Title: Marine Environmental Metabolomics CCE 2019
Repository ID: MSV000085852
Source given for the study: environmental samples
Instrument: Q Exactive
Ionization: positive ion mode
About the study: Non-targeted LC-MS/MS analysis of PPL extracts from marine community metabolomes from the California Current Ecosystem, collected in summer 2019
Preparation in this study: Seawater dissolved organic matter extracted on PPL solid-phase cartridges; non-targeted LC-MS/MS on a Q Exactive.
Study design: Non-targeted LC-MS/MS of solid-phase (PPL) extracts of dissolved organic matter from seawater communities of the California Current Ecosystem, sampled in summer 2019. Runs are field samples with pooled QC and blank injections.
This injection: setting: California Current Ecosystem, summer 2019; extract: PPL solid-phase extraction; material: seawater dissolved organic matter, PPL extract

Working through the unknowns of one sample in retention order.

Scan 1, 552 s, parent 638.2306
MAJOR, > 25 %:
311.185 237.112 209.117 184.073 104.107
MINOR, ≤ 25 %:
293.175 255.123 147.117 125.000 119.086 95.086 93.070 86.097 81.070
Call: Fragments with one fitting formula: 147.117 C11H15+, 104.107 C5H14NO+, 86.097 C5H12N+, 81.070 C6H9+. Often a marker: 104.107 (choline); isomers are possible. Formula candidates: C26H40NO17+, score 0.28.

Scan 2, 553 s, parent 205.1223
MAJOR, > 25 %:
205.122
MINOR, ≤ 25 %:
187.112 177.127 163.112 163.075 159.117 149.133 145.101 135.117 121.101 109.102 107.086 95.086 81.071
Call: Losses from the precursor: H2O to 187.112, C2H2O to 163.112, C3H6 to 163.075, CH2O2 to 159.117. Fragments with one fitting formula: 163.112 C11H15O+, 159.117 C12H15+, 149.133 C11H17+, 135.117 C10H15+, 109.102 C8H13+, 107.086 C8H11+, 95.086 C7H11+, 81.071 C6H9+.

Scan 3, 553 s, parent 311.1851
MAJOR, > 25 %:
237.112 209.117 [C12H17O3+ (loss of C5H10O2)]
MINOR, ≤ 25 %:
311.185 [precursor] 293.174 255.122 191.106 [C12H15O2+ (loss of C5H12O3)] 181.122 181.049 [C9H9O4+ (loss of C8H18O)] 153.054 [C8H9O3+ (loss of C9H18O2)] 111.044 [C6H7O2+]
Call: Best ion formula, uncertain: C17H27O5+. Confidence 0.83.
